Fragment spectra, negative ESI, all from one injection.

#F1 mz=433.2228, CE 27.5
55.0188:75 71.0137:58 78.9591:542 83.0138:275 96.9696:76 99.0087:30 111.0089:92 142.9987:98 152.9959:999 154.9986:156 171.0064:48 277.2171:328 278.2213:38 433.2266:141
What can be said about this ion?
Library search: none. No formula scored well. Fragments with one fitting formula: 142.9987 C5H3O5-, 111.0089 C5H3O3-, 83.0138 C4H3O2-, 71.0137 C3H3O2-, 55.0188 C3H3O-.

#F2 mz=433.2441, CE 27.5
59.0138:999[C2H3O2-] 71.0138:704[C3H3O2-] 73.0295:114[C3H5O2-] 83.0138:69[C4H3O2-] 85.0295:191[C4H5O2-] 89.0245:640[C3H5O3-] 95.0140:60[C5H3O2-] 101.0245:456[C4H5O3-] 113.0245:280[C5H5O3-] 119.0350:284[C4H7O4-] 161.0456:227[C6H9O5-] 179.0562:104[C6H11O6-] 313.0718:117 433.2452:270[precursor]
Annotation?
C21H37O9-; most likely C21H38O9 as [M-H]-. No structure assigned.

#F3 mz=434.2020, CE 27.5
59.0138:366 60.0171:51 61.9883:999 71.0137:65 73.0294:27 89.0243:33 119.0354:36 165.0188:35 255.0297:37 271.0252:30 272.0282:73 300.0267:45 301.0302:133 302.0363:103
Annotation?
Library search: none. Ranked ion formulas (unconfirmed): C19H32NO10-, score 0.22. Fragments with one fitting formula: 71.0137 C3H3O2-, 59.0138 C2H3O2-.

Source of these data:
Species named by the depositors: Arundina graminifolia
Instrument: Q Exactive
Title: Reference metabolome of Arundina graminifolia, several tissues, redundant spectra removed
